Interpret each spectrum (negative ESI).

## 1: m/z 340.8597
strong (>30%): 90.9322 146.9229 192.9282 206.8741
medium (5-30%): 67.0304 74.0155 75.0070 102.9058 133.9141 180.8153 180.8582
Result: Likely inorganic or metal-containing ion. Retention time: 4.8 min. CE 21.5.

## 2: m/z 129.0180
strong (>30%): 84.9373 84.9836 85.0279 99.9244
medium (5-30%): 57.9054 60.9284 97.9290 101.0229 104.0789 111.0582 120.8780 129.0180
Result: Likely inorganic or metal-containing ion. The spectrum may be mixed. Retention time: 4.8 min. CE 21.5.

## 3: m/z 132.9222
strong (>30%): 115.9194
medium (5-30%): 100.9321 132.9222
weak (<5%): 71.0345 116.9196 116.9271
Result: Likely inorganic or metal-containing ion. A better scan would help confirm this. Retention time: 4.8 min. CE 21.5.

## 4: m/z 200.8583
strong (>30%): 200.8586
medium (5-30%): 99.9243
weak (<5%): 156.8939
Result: Likely inorganic or metal-containing ion. A better scan would help confirm this. Retention time: 4.8 min. CE 21.5.

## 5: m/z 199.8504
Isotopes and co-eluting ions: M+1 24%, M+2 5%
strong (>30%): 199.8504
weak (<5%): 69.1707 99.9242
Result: Likely inorganic or metal-containing ion. A better scan would help confirm this. Retention time: 4.8 min. CE 21.5.

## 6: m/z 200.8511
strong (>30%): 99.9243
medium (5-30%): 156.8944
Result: Likely inorganic or metal-containing ion. A better scan would help confirm this. The spectrum may be mixed. Retention time: 4.8 min. CE 21.5.

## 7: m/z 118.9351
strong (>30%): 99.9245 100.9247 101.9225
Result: Likely inorganic or metal-containing ion. A better scan would help confirm this. The spectrum may be mixed. Retention time: 4.8 min. CE 21.5.

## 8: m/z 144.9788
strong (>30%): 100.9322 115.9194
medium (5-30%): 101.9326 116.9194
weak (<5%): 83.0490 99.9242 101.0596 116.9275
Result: Likely inorganic or metal-containing ion. The spectrum may be mixed. Retention time: 4.9 min. CE 21.5.

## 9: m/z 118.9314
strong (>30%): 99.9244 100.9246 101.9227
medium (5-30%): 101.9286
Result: Likely inorganic or metal-containing ion. The spectrum may be mixed. Retention time: 4.9 min. CE 21.5.

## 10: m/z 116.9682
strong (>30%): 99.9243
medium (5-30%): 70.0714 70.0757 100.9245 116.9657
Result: Likely inorganic or metal-containing ion. A better scan would help confirm this. The spectrum may be mixed. Retention time: 4.9 min. CE 21.5.

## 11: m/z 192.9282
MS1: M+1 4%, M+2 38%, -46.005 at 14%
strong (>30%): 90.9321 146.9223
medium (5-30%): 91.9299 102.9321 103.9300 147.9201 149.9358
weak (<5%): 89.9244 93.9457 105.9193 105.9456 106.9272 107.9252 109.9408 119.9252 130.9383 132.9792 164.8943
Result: Likely inorganic or metal-containing ion. Retention time: 4.9 min. CE 21.5.

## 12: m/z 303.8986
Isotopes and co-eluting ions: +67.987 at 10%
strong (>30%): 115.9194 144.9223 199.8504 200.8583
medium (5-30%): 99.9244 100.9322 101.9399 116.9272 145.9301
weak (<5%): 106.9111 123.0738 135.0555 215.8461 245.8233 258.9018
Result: Likely inorganic or metal-containing ion. Retention time: 4.9 min. CE 21.5.

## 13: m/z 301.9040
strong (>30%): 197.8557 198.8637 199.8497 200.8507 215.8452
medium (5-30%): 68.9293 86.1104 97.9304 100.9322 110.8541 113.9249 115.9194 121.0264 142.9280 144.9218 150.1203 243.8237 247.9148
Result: Likely inorganic or metal-containing ion. Retention time: 4.9 min. CE 21.5.

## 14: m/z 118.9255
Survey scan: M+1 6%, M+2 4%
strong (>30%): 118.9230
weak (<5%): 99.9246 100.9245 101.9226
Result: Likely inorganic or metal-containing ion. Retention time: 4.9 min. CE 21.5.

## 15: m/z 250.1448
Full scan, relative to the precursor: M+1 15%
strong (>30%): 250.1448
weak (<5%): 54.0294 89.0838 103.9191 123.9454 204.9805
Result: Likely inorganic or metal-containing ion. A better scan would help confirm this. Retention time: 4.9 min. CE 21.5.

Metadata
Source: Solanum lycopersicum
Acquired on: Thermo Q Exactive Plus Orbitrap
Preparation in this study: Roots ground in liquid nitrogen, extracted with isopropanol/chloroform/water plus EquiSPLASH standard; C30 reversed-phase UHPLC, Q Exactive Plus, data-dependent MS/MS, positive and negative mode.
Sample metadata: strain: Moneymaker; method: C30 reversed phase, negative mode; material: roots; extract: isopropanol/chloroform/methanol lipid extraction; treatment: control (no waterlogging)
Study: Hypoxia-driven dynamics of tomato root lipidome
